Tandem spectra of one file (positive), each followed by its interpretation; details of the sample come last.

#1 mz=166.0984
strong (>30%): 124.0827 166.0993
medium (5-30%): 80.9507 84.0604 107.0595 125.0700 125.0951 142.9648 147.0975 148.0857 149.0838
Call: No formula scored well. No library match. Retention 14.2 min.

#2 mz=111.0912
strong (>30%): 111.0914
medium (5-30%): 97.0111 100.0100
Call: Tentative composition C6H11N2+. A better scan would help confirm this. Retention 14.1 min.

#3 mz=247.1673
strong (>30%): 124.0858 [C6H10N3+ (C6H9N3 lost)] 247.1676 [C12H19N6+ precursor]
medium (5-30%): 80.0481 [C5H6N+ (C7H13N5 lost)] 80.9462 87.0009 124.0482 125.0913 126.1201 147.0022 161.9810 162.0864 204.1130 204.9913 206.1362
Call: Tentative composition C12H19N6+. A better scan would help confirm this. Retention 14.2 min.

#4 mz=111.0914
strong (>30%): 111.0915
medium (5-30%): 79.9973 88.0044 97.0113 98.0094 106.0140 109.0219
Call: Tentative composition C6H11N2+. A better scan would help confirm this. Retention 14.1 min.

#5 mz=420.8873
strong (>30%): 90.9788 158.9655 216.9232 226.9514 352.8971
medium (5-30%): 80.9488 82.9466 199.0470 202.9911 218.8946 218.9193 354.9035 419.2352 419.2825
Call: Likely inorganic or metal-containing ion. A better scan would help confirm this. Retention 14.2 min.

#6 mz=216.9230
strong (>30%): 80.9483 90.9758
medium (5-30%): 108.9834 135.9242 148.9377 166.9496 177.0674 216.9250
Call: Likely salt cluster ion: C2H2O4ClNa4+. Retention 14.2 min.

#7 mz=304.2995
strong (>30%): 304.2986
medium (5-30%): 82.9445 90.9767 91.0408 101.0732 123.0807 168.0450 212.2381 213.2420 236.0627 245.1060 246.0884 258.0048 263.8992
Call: Ion formula C21H38N+; adduct and structure open. Retention 14.2 min.

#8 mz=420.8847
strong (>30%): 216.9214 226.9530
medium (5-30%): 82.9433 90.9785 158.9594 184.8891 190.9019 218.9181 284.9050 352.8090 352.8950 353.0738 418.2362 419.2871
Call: Likely inorganic or metal-containing ion. A better scan would help confirm this. Retention 14.1 min.

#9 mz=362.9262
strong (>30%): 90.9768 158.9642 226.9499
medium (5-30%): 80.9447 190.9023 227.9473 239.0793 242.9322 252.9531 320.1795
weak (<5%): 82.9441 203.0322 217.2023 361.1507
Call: Likely inorganic or metal-containing ion. Retention 14.2 min.

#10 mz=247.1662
strong (>30%): 124.0873 [C6H10N3+ (C6H9N3 lost)] 247.1671 [C12H19N6+ precursor]
medium (5-30%): 80.9479 117.9775 125.0966 148.0498 163.0005 164.1124 180.9688 188.9897 199.9835 204.0119 236.8977
weak (<5%): 206.1386 [C10H16N5+ (C2H3N lost)]
Call: Tentative composition C12H19N6+. A better scan would help confirm this. Retention 14.1 min.

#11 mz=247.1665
strong (>30%): 124.0870 [C6H10N3+ (C6H9N3 lost)] 247.1652 [C12H19N6+ precursor]
medium (5-30%): 80.9485 145.9335 148.0879 163.9619 203.0659 212.1925 223.8767 241.8750
weak (<5%): 147.0949 240.8782
Call: Tentative composition C12H19N6+. A better scan would help confirm this. Retention 14.0 min.

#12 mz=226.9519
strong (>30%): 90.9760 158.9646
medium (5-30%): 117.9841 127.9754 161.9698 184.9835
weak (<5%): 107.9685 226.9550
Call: Likely inorganic or metal-containing ion. Retention 14.2 min.

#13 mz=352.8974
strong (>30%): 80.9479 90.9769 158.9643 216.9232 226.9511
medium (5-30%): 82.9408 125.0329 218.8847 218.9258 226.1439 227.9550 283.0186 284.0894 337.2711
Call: Likely inorganic or metal-containing ion. A better scan would help confirm this. Retention 14.0 min.

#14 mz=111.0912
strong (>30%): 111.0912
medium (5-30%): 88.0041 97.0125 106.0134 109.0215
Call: Tentative composition C6H11N2+. A better scan would help confirm this. Retention 14.3 min.

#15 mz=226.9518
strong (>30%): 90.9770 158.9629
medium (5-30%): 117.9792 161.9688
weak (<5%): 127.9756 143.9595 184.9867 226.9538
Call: Likely inorganic or metal-containing ion. Retention 14.1 min.

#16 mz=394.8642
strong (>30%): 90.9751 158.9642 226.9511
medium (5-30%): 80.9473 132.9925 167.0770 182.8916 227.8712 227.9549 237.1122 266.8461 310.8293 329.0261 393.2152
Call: Likely inorganic or metal-containing ion. Retention 14.1 min.

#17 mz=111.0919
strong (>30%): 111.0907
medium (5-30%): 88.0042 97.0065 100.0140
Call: Tentative composition C6H11N2+. A better scan would help confirm this. Retention 14.2 min.

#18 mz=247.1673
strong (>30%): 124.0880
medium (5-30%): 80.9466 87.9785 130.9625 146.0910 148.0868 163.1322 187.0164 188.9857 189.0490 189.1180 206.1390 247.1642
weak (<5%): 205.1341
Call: Tentative composition C12H19N6+. The call may need more than this one scan. Retention 14.3 min.

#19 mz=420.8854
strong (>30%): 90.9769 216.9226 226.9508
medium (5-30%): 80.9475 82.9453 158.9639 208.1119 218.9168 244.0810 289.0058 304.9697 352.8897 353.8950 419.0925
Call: Likely inorganic or metal-containing ion. A better scan would help confirm this. Retention 14.3 min.

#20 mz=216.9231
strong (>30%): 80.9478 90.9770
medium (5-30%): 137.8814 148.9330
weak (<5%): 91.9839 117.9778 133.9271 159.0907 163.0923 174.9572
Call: Likely salt cluster ion: C2H2O4ClNa4+. Retention 14.2 min.

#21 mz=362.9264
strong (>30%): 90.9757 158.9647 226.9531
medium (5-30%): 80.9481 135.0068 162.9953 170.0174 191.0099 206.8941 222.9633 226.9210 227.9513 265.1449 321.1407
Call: Likely inorganic or metal-containing ion. Retention 14.2 min.

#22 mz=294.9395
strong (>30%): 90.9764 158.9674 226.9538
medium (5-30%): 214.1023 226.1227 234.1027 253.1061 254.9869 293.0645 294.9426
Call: Likely salt cluster ion: C4O4F6Na3+. Retention 14.2 min.

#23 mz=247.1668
strong (>30%): 124.0873 [C6H10N3+ (C6H9N3 lost)] 247.1648 [C12H19N6+ precursor]
medium (5-30%): 135.9656 137.0898 150.0775 [C6H8N5+ (C6H11N lost)] 161.0654 162.8842 162.9902 188.9949 201.1388 204.9763 206.1367 209.9900
weak (<5%): 235.8907
Call: Tentative composition C12H19N6+. A better scan would help confirm this. Retention 14.1 min.

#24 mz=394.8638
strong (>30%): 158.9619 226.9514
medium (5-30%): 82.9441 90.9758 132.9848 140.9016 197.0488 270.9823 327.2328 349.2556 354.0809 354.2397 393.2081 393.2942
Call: Likely inorganic or metal-containing ion. A better scan would help confirm this. Retention 14.1 min.

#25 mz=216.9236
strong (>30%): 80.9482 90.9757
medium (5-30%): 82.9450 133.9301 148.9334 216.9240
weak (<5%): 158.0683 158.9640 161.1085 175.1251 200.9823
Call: Likely salt cluster ion: C2O2ClF3Na3+. Retention 14.2 min.

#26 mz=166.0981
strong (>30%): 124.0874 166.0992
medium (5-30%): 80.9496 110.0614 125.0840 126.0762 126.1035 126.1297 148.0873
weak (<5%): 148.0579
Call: Precursor loses H2O to 148.0873, C2H2O to 124.0874. No formula scored well. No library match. Retention 13.9 min.

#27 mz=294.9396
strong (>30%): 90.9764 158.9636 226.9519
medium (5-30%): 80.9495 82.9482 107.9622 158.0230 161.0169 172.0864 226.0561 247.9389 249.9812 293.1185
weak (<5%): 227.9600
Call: Likely salt cluster ion: C4O4F6Na3+. Retention 14.3 min.

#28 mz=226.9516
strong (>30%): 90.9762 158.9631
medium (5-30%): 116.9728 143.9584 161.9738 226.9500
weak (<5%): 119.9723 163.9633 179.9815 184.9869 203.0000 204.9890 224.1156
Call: Likely inorganic or metal-containing ion. Retention 14.2 min.

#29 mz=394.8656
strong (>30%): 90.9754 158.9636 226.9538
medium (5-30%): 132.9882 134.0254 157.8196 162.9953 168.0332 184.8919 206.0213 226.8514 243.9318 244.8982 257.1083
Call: Likely inorganic or metal-containing ion. A better scan would help confirm this. Retention 14.1 min.

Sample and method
Species: Mus musculus
Instrument: Bruker impact HD (Q-TOF)
Time: embryonic day 15.5
Title: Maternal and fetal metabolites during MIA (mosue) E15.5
